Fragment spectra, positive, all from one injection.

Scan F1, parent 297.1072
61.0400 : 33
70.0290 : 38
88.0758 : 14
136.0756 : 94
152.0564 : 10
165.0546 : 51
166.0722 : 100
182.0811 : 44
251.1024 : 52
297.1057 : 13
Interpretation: Main product ions: 251.1024 C12H15N2O4+, 182.0811 C9H12NO3+, 165.0546 C9H9O3+, 136.0756 C8H10NO+, 88.0758 C4H10NO+, 70.0290 C3H4NO+. Ion formula C13H17N2O6+; adduct and structure open. Confidence 1.00. Elutes at 0.5 min.

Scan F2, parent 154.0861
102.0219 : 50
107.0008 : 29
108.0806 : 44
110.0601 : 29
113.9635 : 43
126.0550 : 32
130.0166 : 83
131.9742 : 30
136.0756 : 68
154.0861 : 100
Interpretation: Peaks explained: 136.0756 C8H10NO+, 126.0550 C6H8NO2+, 108.0806 C7H10N+. Ion formula C8H12NO2+; adduct and structure open. Elutes at 0.2 min.

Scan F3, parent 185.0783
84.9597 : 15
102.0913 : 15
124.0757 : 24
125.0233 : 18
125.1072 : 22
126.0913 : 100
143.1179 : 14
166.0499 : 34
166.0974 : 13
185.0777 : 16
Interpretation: Tentative composition C7H14NaO4+. This ion alone may not settle the call. Much of the strong signal is not assigned to this ion. Elutes at 0.5 min.

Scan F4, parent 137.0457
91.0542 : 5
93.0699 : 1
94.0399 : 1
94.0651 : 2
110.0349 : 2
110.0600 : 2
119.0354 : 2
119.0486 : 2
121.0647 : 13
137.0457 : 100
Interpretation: Fragments: 119.0354 C5H3N4+, 110.0349 C4H4N3O+. Ion formula C5H5N4O+; adduct and structure open. Elutes at 0.4 min.

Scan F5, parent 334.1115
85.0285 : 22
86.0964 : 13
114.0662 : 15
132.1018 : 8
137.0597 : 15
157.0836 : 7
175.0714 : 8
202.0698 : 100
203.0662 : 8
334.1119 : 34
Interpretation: Fragment formulas: 202.0698 C7H9N5NaO+, 137.0597 C8H9O2+, 114.0662 C4H8N3O+, 85.0285 C4H5O2+. Ion C12H17N5NaO5+, likely [M+Na]+ of C12H17N5O5; structure open. Confidence 0.74. Elutes at 0.6 min.
Candidates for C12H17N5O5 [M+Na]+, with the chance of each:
  N2,N2-Dimethylguanosine, CN(C)c1nc2c(ncn2C2OC(CO)C(O)C2O)c(=O)[nH]1 0.23
  something else 0.77

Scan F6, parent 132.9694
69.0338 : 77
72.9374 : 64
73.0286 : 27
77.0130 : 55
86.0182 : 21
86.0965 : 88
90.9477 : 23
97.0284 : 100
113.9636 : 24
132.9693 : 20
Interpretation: Not annotated. Elutes at 0.1 min.

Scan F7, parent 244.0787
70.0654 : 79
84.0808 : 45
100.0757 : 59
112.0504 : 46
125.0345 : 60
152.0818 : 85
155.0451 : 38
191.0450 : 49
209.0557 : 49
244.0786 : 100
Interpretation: Ion formula C8H15NNaO6+; adduct and structure open. A better scan would help confirm this. Elutes at 0.3 min.

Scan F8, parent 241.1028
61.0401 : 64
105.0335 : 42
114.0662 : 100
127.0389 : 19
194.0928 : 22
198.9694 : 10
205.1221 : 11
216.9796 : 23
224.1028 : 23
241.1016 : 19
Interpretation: Tentative composition C7H17N2O7+. This ion alone may not settle the call. Elutes at 0.2 min.

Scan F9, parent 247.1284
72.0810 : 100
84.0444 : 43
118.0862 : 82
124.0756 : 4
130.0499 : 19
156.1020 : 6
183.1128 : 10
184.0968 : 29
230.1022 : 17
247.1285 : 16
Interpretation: Peaks explained: 230.1022 C10H16NO5+, 184.0968 C9H14NO3+, 130.0499 C5H8NO3+, 118.0862 C5H12NO2+, 84.0444 C4H6NO+, 72.0810 C4H10N+. Likely gamma-glutamylvaline, CC(C)C(NC(=O)CCC(N)C(=O)O)C(=O)O (C10H18N2O5, [M+H]+). Confidence 0.70. Elutes at 0.4 min.
Candidates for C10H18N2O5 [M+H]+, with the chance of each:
  gamma-glutamylvaline, CC(C)C(NC(=O)CCC(N)C(=O)O)C(=O)O 0.70
  2-amino-5-[[(1S)-1-carboxybutyl]amino]-5-oxopentanoic acid, CCCC(NC(=O)CCC(N)C(=O)O)C(=O)O 0.04
  something else 0.26

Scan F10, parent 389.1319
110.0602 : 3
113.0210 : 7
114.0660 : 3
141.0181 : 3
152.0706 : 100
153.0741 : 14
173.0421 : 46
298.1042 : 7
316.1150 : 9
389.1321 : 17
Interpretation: Fragments: 316.1150 C15H19NNaO5+, 298.1042 C15H17NNaO4+, 173.0421 C5H10NaO5+, 152.0706 C8H10NO2+, 113.0210 C3H6NaO3+. Tentatively O=C(O)C1Cc2c([nH]c3ccccc23)C(C(O)C(O)C(O)C(O)CO)N1 or a related isomer (C17H22N2O7, [M+Na]+). Confidence 0.50. Elutes at 0.5 min.
Candidates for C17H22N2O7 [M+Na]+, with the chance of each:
  O=C(O)C1Cc2c([nH]c3ccccc23)C(C(O)C(O)C(O)C(O)CO)N1 0.38
  Tryptophan 2-C-mannoside, NC(Cc1c(C2OC(CO)C(O)C(O)C2O)[nH]c2ccccc12)C(=O)O 0.10
  something else 0.52

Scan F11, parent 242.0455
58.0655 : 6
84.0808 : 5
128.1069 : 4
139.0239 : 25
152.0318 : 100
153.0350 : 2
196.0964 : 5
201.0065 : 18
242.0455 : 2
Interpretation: Fragments: 152.0318 C5H7NNaO3+, 84.0808 C5H10N+, 58.0655 C3H8N+. Tentative composition C8H13NNaO4S+. Confidence 0.74. Elutes at 0.4 min.

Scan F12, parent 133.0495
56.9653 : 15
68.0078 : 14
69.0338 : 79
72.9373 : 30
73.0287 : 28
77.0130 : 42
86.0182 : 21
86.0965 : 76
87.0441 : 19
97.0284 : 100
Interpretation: Losses from the precursor: 2 H2O to 97.0284, CH2O2 to 87.0441, C2H4O2 to 73.0287, CH2O2 + H2O to 69.0338. By mass alone: 87.0441 C4H7O2+, 73.0287 C3H5O2+, 69.0338 C4H5O+. Elutes at 0.1 min.

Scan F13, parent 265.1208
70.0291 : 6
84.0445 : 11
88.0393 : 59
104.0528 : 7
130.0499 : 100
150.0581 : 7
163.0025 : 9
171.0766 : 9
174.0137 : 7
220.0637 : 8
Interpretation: Formula candidates: C10H21N2O4S+, score 0.34. By mass alone: 130.0499 C5H8NO3+, 88.0393 C3H6NO2+, 84.0445 C4H6NO+, 70.0291 C3H4NO+. Elutes at 0.4 min.

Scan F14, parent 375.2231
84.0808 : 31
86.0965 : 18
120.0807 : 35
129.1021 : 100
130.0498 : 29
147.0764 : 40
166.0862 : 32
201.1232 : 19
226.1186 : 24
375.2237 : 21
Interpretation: Assigned ions: 166.0862 C9H12NO2+, 147.0764 C5H11N2O3+, 129.1021 C6H13N2O+, 120.0807 C8H10N+. Tentatively Asp-Lys-Ile, CCC(C)C(NC(=O)C(CCCCN)NC(=O)C(N)CC(=O)O)C(=O)O or a related isomer (C16H30N4O6, [M+H]+). Confidence 0.51. Elutes at 0.5 min.

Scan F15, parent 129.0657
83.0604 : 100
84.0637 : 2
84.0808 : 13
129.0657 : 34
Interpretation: Ion C5H9N2O2+, likely [M+H]+ of C5H8N2O2; structure open. Confidence 0.80. Elutes at 0.3 min.
Candidates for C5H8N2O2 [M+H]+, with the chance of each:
  1,2,5,6-tetrahydropyrimidine-6-carboxylic acid, O=C(O)C1CC=NCN1 0.10
  1,2,3,6-tetrahydropyrazine-2-carboxylic acid, O=C(O)C1CN=CCN1 0.08
  something else 0.82

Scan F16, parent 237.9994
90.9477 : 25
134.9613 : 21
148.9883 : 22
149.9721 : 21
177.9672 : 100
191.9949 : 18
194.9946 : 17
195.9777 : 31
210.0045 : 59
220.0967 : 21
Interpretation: Reads as inorganic or metal-containing ion. Confidence 0.80. Elutes at 0.2 min.

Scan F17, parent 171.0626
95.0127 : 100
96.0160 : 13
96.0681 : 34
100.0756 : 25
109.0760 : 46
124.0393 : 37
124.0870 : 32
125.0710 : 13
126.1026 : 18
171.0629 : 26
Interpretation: Tentative composition C6H12NaO4+. A better scan would help confirm this. Elutes at 0.6 min.

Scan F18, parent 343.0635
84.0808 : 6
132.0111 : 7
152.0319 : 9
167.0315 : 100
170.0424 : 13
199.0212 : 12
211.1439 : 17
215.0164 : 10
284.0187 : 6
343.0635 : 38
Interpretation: Ion C12H16NaO10+, likely [M+Na]+ of C12H16O10; structure open. A better scan would help confirm this. Confidence 0.73. Elutes at 0.4 min.

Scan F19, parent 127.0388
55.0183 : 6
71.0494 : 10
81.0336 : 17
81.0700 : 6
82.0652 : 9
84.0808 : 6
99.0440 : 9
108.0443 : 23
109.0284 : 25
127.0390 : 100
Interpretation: Losses from the precursor: H2O to 109.0284, CO to 99.0440, CH2O2 to 81.0336. By mass alone: 109.0284 C6H5O2+, 99.0440 C5H7O2+, 81.0336 C5H5O+, 71.0494 C4H7O+, 55.0183 C3H3O+. Elutes at 0.6 min.

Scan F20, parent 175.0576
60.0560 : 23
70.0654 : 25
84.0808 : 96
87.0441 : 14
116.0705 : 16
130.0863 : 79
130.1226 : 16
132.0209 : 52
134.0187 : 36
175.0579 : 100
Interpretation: By mass alone: 70.0654 C4H8N+. Elutes at 0.2 min.

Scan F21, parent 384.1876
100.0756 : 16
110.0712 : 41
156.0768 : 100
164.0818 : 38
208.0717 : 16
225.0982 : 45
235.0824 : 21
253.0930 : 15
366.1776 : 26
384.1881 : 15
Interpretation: Main product ions: 225.0982 C9H13N4O3+, 156.0768 C6H10N3O2+. Tentatively CC(C)CC(NC(=O)C(Cc1cnc[nH]1)NC(=O)C(N)CC(=O)O)C(=O)O or a related isomer (C16H25N5O6, [M+H]+). Confidence 0.51. Elutes at 0.5 min.

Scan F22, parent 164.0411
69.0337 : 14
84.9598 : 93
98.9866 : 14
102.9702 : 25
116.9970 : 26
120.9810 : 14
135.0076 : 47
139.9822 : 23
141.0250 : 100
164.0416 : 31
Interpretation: Unassigned. Elutes at 0.2 min.

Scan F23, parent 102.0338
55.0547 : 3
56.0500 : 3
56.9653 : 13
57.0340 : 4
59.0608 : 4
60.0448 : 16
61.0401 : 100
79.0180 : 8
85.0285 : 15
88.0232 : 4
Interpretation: Unassigned. Elutes at 0.2 min.

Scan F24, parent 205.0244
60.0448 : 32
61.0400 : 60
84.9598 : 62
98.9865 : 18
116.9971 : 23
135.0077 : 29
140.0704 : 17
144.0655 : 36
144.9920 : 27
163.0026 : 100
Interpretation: Probably not a sample metabolite as such: calcium adduct ion, CaC3H9N4O4+. Confidence 0.59. Elutes at 0.5 min.

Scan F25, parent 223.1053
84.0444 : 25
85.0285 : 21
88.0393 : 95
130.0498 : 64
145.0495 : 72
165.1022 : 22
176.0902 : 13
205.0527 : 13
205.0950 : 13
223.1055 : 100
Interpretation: Formula candidates: C9H16N2NaO3+, score 0.11. Losses from the precursor: H2O to 205.0950. By mass alone: 130.0498 C5H8NO3+, 88.0393 C3H6NO2+, 85.0285 C4H5O2+, 84.0444 C4H6NO+. Elutes at 0.4 min.

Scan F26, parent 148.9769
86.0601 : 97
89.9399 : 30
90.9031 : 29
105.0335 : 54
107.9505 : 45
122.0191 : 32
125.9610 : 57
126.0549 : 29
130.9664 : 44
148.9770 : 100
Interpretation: Probably not a sample metabolite as such: iron adduct ion, FeC2H7NO3+. A better scan would help confirm this. Confidence 0.95. Elutes at 0.2 min.

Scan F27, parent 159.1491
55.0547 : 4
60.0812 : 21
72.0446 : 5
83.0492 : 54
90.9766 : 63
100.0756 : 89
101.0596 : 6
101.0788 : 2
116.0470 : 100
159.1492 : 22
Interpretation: Assigned ions: 100.0756 C5H10NO+, 83.0492 C5H7O+, 72.0446 C3H6NO+, 60.0812 C3H10N+. Ion formula C8H19N2O+; adduct and structure open. Confidence 1.00. Elutes at 0.3 min.
Candidates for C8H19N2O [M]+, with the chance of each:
  CC(CC(N)=O)C[N+](C)(C)C (in silico) 0.12
  (5-amino-5-oxopentyl)-trimethylazanium, C[N+](C)(C)CCCCC(N)=O 0.08
  (5-amino-5-oxopentan-2-yl)-trimethylazanium, CC(CCC(N)=O)[N+](C)(C)C 0.06
  something else 0.74

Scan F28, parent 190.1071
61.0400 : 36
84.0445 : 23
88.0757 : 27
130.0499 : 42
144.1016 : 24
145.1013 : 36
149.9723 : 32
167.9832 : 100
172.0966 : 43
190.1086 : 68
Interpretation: Ion formula C8H16NO4+; adduct and structure open. Much of the strong signal is not assigned to this ion. Elutes at 0.1 min.

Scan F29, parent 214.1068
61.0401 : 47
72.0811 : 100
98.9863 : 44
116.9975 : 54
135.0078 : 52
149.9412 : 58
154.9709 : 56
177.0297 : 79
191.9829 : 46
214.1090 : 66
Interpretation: By mass alone: 72.0811 C4H10N+. Elutes at 0.2 min.

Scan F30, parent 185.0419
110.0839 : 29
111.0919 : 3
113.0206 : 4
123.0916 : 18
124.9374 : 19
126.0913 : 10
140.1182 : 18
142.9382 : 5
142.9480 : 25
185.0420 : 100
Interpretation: Tentative composition C6H10NaO5+. A better scan would help confirm this. Elutes at 0.2 min.

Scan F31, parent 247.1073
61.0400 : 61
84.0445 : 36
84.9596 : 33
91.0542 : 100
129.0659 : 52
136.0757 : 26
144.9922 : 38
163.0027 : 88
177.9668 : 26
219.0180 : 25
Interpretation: Peaks explained: 136.0757 C8H10NO+, 129.0659 C5H9N2O2+, 91.0542 C7H7+, 84.0445 C4H6NO+. [M+H]+ of C13H14N2O3; probably Antineoplaston A10, O=C1CCC(NC(=O)Cc2ccccc2)C(=O)N1 or a near isomer. Confidence 0.79. Elutes at 0.1 min.
Candidates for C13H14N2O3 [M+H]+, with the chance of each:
  Antineoplaston A10, O=C1CCC(NC(=O)Cc2ccccc2)C(=O)N1 0.41
  O=C1CCC(NC(=O)C2=CC=CCC=C2)C(=O)N1 0.04
  something else 0.55

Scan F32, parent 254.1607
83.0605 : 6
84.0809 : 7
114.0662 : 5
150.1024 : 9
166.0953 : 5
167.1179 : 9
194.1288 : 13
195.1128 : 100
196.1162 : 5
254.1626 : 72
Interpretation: Fragments: 195.1128 C10H15N2O2+, 194.1288 C10H16N3O+, 167.1179 C9H15N2O+, 150.1024 C8H12N3+, 84.0809 C5H10N+, 83.0605 C4H7N2+. Tentatively Verpacamide A, NC(N)=NCCCC1NC(=O)C2CCCN2C1=O or a related isomer (C11H19N5O2, [M+H]+). Class: Carboxylic acids and derivatives. Confidence 0.56. Elutes at 0.4 min.
Candidates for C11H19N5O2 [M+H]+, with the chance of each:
  Verpacamide A, NC(N)=NCCCC1NC(=O)C2CCCN2C1=O 0.56
  something else 0.44

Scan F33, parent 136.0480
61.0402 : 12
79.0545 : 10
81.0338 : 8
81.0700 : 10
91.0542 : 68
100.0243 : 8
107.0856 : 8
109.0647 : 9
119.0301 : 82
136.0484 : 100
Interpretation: Tentative composition C4H7N3NaO+. Possibly formed in the source. Elutes at 0.2 min.

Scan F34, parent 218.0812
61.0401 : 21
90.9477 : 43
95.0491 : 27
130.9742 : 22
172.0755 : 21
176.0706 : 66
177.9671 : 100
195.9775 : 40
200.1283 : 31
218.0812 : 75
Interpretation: Peaks explained: 176.0706 C10H10NO2+, 95.0491 C6H7O+. Tentative composition C12H12NO3+. Much of the strong signal is not assigned to this ion. Elutes at 0.1 min.

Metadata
Source: Homo sapiens
Mass spectrometer: Q Exactive
Study design: Urine from children with or without type 1 diabetes and with normal weight or overweight was profiled by untargeted LC-MS/MS. The dataset served as a test set for Ion Identity Molecular Networking. Solvent blanks were included.
Sample: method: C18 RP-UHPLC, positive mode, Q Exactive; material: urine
Project: IIN - Seed Urine Data
